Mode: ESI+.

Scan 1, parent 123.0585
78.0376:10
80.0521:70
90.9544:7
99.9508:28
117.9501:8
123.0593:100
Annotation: Mass differences fit HNCO to 80.0521, CH3NO to 78.0376. Observed at 10.4 min.

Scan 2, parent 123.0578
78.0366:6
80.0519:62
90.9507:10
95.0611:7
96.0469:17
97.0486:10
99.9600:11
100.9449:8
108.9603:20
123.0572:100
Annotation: Mass differences fit HCN to 96.0469, HNCO to 80.0519. Observed at 10.4 min.

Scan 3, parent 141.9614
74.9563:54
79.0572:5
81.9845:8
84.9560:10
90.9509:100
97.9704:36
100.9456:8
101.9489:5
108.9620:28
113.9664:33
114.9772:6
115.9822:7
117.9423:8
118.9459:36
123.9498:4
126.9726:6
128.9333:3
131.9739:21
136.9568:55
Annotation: Likely inorganic or metal-containing ion. Observed at 10.3 min.

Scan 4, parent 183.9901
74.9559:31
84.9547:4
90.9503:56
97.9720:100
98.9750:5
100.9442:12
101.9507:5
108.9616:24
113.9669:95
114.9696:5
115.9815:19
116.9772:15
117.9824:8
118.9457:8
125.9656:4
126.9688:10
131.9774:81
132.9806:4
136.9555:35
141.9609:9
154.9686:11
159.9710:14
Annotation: Likely inorganic or metal-containing ion. Observed at 10.3 min.

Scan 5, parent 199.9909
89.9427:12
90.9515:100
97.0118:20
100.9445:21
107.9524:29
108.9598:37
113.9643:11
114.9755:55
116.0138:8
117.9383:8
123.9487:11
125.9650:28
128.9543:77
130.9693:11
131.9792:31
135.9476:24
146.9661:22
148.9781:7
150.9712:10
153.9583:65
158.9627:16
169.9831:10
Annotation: Likely inorganic or metal-containing ion. Observed at 10.3 min.

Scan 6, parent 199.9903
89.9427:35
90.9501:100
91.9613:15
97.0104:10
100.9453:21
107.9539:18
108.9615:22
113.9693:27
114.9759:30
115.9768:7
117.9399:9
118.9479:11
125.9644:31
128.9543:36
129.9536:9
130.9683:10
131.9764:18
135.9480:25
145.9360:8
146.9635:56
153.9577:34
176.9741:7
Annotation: Likely inorganic or metal-containing ion. Observed at 10.3 min.

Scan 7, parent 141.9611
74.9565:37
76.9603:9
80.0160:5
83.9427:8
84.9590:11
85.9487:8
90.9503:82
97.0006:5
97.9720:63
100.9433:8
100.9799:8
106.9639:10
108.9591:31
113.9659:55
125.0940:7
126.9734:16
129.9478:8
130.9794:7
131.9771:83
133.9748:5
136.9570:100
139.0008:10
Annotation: Likely inorganic or metal-containing ion. Observed at 10.3 min.

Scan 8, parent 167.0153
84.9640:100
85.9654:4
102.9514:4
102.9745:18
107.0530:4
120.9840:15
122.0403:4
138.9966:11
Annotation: Likely inorganic or metal-containing ion. Observed at 10.3 min.

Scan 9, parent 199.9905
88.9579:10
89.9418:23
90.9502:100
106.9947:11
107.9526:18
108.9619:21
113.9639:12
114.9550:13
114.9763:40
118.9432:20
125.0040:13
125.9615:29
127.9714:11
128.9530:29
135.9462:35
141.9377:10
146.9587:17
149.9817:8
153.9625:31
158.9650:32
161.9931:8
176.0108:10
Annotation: Likely inorganic or metal-containing ion. A better scan would help confirm this. Observed at 10.3 min.

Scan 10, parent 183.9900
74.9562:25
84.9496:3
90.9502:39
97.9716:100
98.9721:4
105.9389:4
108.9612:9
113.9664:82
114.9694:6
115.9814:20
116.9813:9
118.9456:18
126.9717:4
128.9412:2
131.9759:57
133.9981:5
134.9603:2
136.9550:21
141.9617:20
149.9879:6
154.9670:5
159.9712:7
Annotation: Likely inorganic or metal-containing ion. Observed at 10.3 min.

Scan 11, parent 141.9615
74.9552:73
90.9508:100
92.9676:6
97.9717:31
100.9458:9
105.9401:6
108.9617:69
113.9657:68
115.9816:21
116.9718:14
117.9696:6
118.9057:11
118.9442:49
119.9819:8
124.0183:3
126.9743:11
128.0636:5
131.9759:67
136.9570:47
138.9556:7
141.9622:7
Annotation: Likely inorganic or metal-containing ion. Observed at 10.3 min.

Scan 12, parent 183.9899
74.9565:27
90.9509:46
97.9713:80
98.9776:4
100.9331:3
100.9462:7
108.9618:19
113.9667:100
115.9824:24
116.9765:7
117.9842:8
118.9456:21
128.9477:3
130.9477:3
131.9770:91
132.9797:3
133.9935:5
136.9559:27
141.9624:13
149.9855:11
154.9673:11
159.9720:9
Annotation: Likely inorganic or metal-containing ion. Observed at 10.4 min.

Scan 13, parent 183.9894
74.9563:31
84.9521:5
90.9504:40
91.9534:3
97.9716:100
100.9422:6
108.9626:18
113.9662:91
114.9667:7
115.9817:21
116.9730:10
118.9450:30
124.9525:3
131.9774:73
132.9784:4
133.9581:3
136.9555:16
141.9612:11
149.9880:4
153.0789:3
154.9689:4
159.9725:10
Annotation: Likely inorganic or metal-containing ion. Observed at 10.3 min.

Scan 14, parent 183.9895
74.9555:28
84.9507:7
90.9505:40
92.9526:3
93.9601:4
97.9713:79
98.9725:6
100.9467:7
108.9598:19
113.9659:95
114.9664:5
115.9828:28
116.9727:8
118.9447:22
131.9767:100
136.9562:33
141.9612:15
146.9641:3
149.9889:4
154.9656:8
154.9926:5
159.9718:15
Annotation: Likely inorganic or metal-containing ion. Observed at 10.4 min.

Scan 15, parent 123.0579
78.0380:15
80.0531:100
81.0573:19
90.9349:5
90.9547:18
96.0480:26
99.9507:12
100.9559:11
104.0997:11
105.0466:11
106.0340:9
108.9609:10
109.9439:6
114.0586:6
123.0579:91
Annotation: Mass differences fit H2O to 105.0466, HCN to 96.0480, HNCO to 80.0531. Observed at 10.3 min.

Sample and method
Mass spectrometer: maXis
Sample metadata: run type: blank
Title: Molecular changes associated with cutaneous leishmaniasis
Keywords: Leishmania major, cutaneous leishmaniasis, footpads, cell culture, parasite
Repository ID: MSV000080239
